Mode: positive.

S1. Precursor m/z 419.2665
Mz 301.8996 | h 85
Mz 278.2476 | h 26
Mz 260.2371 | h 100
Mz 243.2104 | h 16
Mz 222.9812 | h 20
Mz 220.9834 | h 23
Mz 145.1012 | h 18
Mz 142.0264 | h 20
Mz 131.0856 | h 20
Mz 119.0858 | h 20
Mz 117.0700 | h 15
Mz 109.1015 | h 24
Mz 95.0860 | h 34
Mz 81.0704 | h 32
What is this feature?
C20H40N2O5P+; most likely C20H39N2O5P as [M+H]+. No structure assigned. Likely class: Organic phosphoric acids and derivatives. Observed at 505 s.
Possible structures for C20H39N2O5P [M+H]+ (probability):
  CCCCCCCC=CC=CCCC=CC(O)C(N)COP(=O)(O)OCCN (in silico), p=0.18
  not listed, p=0.82

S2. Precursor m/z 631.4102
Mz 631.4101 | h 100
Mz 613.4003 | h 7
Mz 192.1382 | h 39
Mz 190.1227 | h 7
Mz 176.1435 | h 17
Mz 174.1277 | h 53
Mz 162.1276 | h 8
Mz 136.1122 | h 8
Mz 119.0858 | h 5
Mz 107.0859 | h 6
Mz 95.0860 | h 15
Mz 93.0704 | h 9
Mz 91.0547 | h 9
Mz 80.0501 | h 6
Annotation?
By mass alone: 174.1277 C12H16N+, 95.0860 C7H11+, 91.0547 C7H7+. Observed at 505 s.

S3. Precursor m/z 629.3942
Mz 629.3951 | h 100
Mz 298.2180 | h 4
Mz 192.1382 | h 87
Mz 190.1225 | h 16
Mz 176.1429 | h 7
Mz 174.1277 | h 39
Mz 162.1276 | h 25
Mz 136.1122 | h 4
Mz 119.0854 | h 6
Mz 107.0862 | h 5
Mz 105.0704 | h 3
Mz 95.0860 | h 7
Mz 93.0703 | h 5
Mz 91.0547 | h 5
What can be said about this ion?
By mass alone: 107.0862 C8H11+, 95.0860 C7H11+, 93.0703 C7H9+. Observed at 508 s.

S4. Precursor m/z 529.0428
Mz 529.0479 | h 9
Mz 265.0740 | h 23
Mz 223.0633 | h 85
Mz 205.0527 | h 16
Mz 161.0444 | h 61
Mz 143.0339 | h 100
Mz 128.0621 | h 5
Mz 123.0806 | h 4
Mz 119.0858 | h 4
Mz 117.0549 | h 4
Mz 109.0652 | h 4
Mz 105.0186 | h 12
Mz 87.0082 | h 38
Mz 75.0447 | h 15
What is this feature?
By mass alone: 105.0186 C3H5O4+, 87.0082 C3H3O3+, 75.0447 C3H7O2+. Observed at 511 s.

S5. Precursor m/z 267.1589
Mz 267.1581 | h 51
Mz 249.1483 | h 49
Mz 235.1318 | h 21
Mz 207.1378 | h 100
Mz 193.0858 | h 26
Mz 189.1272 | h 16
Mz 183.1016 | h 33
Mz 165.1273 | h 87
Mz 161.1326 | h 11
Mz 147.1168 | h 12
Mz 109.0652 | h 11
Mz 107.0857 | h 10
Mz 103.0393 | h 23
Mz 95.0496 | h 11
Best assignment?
Losses from the precursor: H2O to 249.1483, C2H4O2 to 207.1378. By mass alone: 147.1168 C11H15+, 103.0393 C4H7O3+, 95.0496 C6H7O+. Observed at 511 s.

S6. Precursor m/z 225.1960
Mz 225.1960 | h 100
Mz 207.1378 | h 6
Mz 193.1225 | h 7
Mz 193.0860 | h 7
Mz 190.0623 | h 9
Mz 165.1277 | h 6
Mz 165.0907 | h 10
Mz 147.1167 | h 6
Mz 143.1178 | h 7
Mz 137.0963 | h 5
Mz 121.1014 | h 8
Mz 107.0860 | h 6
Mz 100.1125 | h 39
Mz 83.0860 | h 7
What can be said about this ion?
[M+H]+ of C13H24N2O; best candidate, uncertain: Dicyclohexylurea, O=C(NC1CCCCC1)NC1CCCCC1. Observed at 512 s.
Possible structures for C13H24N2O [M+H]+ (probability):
  Dicyclohexylurea, O=C(NC1CCCCC1)NC1CCCCC1, p=0.69
  not listed, p=0.31

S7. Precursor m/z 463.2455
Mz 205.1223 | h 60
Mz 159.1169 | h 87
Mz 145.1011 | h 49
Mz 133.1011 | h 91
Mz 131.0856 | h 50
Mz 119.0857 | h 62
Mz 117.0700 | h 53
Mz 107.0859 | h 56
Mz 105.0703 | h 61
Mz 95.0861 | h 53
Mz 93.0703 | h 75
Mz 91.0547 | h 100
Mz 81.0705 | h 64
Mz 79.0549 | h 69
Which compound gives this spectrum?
Formula candidates: C22H40O8P+ (score 0.76, explains 91%); C27H36NaO5+ (score 0.08, explains 91%). If right, neutral C22H39O8P, [M+H]+. By mass alone: 159.1169 C12H15+, 133.1011 C10H13+, 91.0547 C7H7+. Observed at 516 s.

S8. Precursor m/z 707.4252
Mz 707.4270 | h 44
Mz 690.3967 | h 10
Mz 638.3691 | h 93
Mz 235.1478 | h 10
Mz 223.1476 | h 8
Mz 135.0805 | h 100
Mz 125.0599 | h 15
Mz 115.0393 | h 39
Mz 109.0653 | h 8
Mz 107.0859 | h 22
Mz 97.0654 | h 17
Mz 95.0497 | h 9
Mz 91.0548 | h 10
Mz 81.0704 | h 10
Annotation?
Formula candidates: C41H59N2O8+ (score 0.63, explains 78%). If right, neutral C41H58N2O8, [M+H]+. If C41H59N2O8+: fragment formulas: 638.3691 C37H52NO8+, 135.0805 C9H11O+, 115.0393 C5H7O3+. Observed at 517 s.

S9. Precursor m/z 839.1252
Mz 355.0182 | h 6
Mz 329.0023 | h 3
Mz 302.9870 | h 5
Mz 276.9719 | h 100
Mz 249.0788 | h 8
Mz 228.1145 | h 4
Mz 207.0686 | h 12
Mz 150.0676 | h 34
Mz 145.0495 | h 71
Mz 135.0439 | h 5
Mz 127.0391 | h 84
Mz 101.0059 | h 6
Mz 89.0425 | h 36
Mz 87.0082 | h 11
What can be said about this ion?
By mass alone: 127.0391 C6H7O3+, 87.0082 C3H3O3+. Observed at 517 s.

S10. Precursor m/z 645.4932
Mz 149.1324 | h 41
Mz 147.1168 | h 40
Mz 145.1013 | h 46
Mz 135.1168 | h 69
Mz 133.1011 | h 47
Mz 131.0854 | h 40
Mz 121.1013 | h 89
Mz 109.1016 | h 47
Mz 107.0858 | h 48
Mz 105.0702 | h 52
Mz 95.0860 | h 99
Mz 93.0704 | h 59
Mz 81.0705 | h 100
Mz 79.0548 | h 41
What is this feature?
Tentative composition C36H69O9+. Another ion of the same compound would help confirm this. Observed at 522 s.

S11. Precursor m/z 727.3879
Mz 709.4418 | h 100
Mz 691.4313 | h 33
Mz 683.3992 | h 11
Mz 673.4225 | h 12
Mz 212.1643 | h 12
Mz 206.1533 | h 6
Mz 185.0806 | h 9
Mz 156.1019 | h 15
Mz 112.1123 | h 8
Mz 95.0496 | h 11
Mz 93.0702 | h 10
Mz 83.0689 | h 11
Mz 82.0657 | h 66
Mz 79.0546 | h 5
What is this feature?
Losses from the precursor: CO2 to 683.3992. By mass alone: 156.1019 C8H14NO2+, 95.0496 C6H7O+, 82.0657 C5H8N+. Observed at 522 s.

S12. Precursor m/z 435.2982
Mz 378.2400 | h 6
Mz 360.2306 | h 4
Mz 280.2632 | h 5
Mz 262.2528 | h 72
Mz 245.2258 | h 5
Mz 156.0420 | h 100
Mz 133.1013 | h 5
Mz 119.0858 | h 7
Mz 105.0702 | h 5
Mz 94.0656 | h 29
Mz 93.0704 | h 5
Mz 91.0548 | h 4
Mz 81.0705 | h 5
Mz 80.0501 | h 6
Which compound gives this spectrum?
By mass alone: 119.0858 C9H11+, 94.0656 C6H8N+, 80.0501 C5H6N+. Observed at 527 s.

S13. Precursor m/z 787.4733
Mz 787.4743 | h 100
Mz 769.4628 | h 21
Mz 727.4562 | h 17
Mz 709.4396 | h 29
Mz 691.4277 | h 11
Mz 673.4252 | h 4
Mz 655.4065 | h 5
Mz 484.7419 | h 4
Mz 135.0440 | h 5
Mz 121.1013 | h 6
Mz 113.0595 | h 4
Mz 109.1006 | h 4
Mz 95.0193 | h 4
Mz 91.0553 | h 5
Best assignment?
Fragments: 727.4562 C41H63N2O9+, 655.4065 C35H59O11+, 135.0440 C8H7O2+, 121.1013 C9H13+, 109.1006 C8H13+, 91.0553 C7H7+. Tentative composition C43H67N2O11+. Observed at 528 s.
Possible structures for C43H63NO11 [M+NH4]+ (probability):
  selamectin, COC1CC(OC2C(C)=CCC3CC(CC4(CCC(C)C(C5CCCCC5)O4)O3)OC(=O)C3C=C(C)C(=NO)C4OCC(=CC=CC2C)C34O)OC(C)C1O, p=0.13
  not listed, p=0.87

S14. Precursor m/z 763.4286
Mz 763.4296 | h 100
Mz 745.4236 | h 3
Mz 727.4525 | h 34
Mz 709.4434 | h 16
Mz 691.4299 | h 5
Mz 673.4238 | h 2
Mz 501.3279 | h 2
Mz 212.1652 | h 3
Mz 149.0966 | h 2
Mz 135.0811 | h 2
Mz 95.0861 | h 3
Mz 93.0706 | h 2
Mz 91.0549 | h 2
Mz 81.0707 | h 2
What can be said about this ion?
By mass alone: 135.0811 C9H11O+, 95.0861 C7H11+, 91.0549 C7H7+. Observed at 529 s.

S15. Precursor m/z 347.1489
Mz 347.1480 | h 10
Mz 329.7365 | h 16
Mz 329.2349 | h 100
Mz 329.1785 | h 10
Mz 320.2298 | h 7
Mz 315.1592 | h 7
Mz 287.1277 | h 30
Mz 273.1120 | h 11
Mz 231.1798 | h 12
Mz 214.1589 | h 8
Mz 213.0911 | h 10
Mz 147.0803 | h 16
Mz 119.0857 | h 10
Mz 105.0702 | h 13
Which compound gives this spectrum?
Tentative composition C19H23O6+. A better scan would help confirm this. Observed at 530 s.

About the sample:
Source given for the study: environmental samples
MS platform: Q Exactive
This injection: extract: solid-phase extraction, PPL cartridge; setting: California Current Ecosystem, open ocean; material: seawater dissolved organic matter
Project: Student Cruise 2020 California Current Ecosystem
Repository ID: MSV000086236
